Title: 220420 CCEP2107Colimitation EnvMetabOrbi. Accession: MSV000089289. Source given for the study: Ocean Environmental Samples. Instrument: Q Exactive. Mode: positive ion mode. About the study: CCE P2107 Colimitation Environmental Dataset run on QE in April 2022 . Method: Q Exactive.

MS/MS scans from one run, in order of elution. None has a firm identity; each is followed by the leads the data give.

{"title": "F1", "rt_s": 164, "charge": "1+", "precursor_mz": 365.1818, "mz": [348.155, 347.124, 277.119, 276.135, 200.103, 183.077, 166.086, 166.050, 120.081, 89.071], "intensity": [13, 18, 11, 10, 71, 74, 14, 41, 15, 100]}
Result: Likely Ala-Gln-Phe, CC(N)C(=O)NC(CCC(N)=O)C(=O)NC(Cc1ccccc1)C(=O)O or a close isomer (C17H24N4O5, [M+H]+). Confidence 0.71.
Fragment ions: 348.155 C17H22N3O5+ (NH3 lost); 277.119 C14H17N2O4+ (C3H8N2O lost); 276.135 C14H18N3O3+ (C3H7NO2 lost); 200.103 C8H14N3O3+ (C9H11NO2 lost); 183.077 C8H11N2O3+ (C9H14N2O2 lost); 166.086 C9H12NO2+ (C8H13N3O3 lost); 166.050 C8H8NO3+ (C9H17N3O2 lost); 120.081 C8H10N+; 89.071 C3H9N2O+
Candidates for C17H24N4O5 [M+H]+, with the chance of each: 0.71 Ala-Gln-Phe, CC(N)C(=O)NC(CCC(N)=O)C(=O)NC(Cc1ccccc1)C(=O)O; 0.29 none of these

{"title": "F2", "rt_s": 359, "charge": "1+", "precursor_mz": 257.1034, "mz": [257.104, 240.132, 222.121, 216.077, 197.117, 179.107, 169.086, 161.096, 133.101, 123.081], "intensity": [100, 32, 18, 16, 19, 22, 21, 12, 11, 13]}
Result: Tentative composition C13H13N4O2+. This spectrum alone may not be enough to confirm it.

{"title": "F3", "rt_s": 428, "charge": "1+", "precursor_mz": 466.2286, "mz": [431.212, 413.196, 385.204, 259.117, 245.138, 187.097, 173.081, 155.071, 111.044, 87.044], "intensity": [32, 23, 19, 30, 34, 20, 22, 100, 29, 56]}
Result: Tentatively CC(O)CC(=O)OC(C)CC(=O)OC(C)CC(=O)OC(C)CC(=O)OC(C)CC(=O)O or a related isomer (C20H32O11, [M+NH4]+). Confidence 0.50.
Fragment ions: 259.117 C12H19O6+; 245.138 C12H21O5+; 187.097 C9H15O4+; 173.081 C8H13O4+; 155.071 C8H11O3+; 111.044 C6H7O2+; 87.044 C4H7O2+
Candidates for C20H32O11 [M+NH4]+, with the chance of each: 0.29 CC(O)CC(=O)OC(C)CC(=O)OC(C)CC(=O)OC(C)CC(=O)OC(C)CC(=O)O; 0.71 none of these

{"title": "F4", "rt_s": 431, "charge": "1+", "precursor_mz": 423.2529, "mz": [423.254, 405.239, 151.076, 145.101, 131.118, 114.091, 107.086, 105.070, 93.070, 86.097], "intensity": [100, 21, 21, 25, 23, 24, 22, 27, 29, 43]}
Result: Low-mass fragments fit 151.076 C9H11O2+, 145.101 C11H13+, 131.118 C6H15N2O+, 114.091 C6H12NO+, 107.086 C8H11+, 105.070 C8H9+, 93.070 C7H9+, 86.097 C5H12N+. Commonly read as 86.097 (leucine or isoleucine immonium), though other structures fit. Ranked ion formulas (unconfirmed): C19H39N2O6S+ 0.10.

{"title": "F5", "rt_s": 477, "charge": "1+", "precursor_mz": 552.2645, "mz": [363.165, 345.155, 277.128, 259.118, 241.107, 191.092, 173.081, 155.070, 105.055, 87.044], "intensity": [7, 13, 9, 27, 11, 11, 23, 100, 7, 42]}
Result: Likely CC(O)CC(=O)OC(C)CC(=O)OC(C)CC(=O)OC(C)CC(=O)OC(C)CC(=O)OC(C)CC(=O)O (C24H38O13, [M+NH4]+). Likely class: Carboxylic acids and derivatives. Confidence 0.75.
Fragment ions: 363.165 C16H27O9+ (C8H15NO4 lost); 345.155 C16H25O8+; 277.128 C12H21O7+; 259.118 C12H19O6+; 241.107 C12H17O5+; 191.092 C8H15O5+; 173.081 C8H13O4+; 155.070 C8H11O3+; 105.055 C4H9O3+; 87.044 C4H7O2+
Candidates for C24H38O13 [M+NH4]+, with the chance of each: 0.75 CC(O)CC(=O)OC(C)CC(=O)OC(C)CC(=O)OC(C)CC(=O)OC(C)CC(=O)OC(C)CC(=O)O; 0.25 none of these

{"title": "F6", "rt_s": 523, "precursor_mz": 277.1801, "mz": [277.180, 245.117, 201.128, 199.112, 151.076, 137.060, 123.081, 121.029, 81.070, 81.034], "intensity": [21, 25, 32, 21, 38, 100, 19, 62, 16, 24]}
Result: C17H25O3+; most likely C17H24O3 as [M+H]+. No structure assigned. Confidence 0.78.
Fragment ions: 277.180 C17H25O3+ precursor; 201.128 C14H17O+ (C3H8O2 lost); 199.112 C14H15O+ (C3H10O2 lost); 151.076 C9H11O2+ (C8H14O lost); 137.060 C8H9O2+ (C9H16O lost); 123.081 C8H11O+ (C9H14O2 lost); 121.029 C7H5O2+ (C10H20O lost); 81.070 C6H9+ (C11H16O3 lost); 81.034 C5H5O+ (C12H20O2 lost)

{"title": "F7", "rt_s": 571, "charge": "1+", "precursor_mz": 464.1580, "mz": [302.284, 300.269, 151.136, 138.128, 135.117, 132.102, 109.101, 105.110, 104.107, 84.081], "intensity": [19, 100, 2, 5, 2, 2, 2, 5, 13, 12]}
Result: Low-mass fragments fit 104.107 C5H14NO+, 84.081 C5H10N+.

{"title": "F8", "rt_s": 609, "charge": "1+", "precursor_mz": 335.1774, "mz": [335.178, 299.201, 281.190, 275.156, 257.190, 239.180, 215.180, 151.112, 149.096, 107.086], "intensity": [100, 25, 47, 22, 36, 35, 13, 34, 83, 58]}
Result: Precursor loses HCl to 299.201, C2H4O2 to 275.156. Ranked ion formulas (unconfirmed): C20H28ClO2+ 0.68. Assuming C20H28ClO2+: main product ions: 299.201 C20H27O2+, 281.190 C20H25O+, 275.156 C18H24Cl+, 257.190 C18H25O+, 239.180 C18H23+, 215.180 C16H23+, 151.112 C10H15O+, 149.096 C10H13O+, 107.086 C8H11+.

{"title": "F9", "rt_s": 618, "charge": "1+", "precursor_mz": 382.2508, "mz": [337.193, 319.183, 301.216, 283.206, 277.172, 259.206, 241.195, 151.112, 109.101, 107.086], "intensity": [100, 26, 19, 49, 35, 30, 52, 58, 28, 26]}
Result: Precursor loses C2H7N to 337.193. Low-mass fragments fit 151.112 C10H15O+, 109.101 C8H13+, 107.086 C8H11+. Ranked ion formulas (unconfirmed): C21H37NO3P+ 0.27.

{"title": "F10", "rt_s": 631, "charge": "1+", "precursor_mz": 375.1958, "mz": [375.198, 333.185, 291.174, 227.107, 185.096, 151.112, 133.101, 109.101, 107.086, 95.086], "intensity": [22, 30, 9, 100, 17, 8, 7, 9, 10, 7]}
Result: Tentative composition C25H27O3+. Confidence 0.72.
Fragment ions: 375.198 C25H27O3+ precursor; 333.185 C23H25O2+ (C2H2O lost); 291.174 C21H23O+ (C4H4O2 lost); 227.107 C15H15O2+ (C10H12O lost); 185.096 C13H13O+ (C12H14O2 lost); 151.112 C10H15O+; 133.101 C10H13+; 109.101 C8H13+; 107.086 C8H11+; 95.086 C7H11+

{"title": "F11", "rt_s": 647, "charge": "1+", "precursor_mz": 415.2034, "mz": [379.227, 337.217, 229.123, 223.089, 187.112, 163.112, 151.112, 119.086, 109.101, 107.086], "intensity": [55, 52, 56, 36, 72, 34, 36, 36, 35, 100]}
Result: Precursor loses HCl to 379.227. Low-mass fragments fit 163.112 C11H15O+, 151.112 C10H15O+, 119.086 C9H11+, 109.101 C8H13+, 107.086 C8H11+. Ranked ion formulas (unconfirmed): C24H32O4P+ 0.49; C25H32ClO3+ 0.14.

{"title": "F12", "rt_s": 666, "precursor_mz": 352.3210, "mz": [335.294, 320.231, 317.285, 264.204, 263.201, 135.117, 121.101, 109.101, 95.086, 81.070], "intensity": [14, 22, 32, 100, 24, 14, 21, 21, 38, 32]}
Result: Tentative composition C22H42NO2+. Confidence 0.89.
Fragment ions: 317.285 C22H37O+ (H2O + NH3 lost); 135.117 C10H15+; 121.101 C9H13+; 109.101 C8H13+; 95.086 C7H11+; 81.070 C6H9+

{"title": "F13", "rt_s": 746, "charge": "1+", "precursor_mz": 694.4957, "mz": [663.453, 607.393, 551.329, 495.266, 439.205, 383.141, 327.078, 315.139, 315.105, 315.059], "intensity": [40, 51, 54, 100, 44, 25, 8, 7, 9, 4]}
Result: Precursor loses CH5N to 663.453. Ranked ion formulas (unconfirmed): C43H69NO4P+ 0.18.
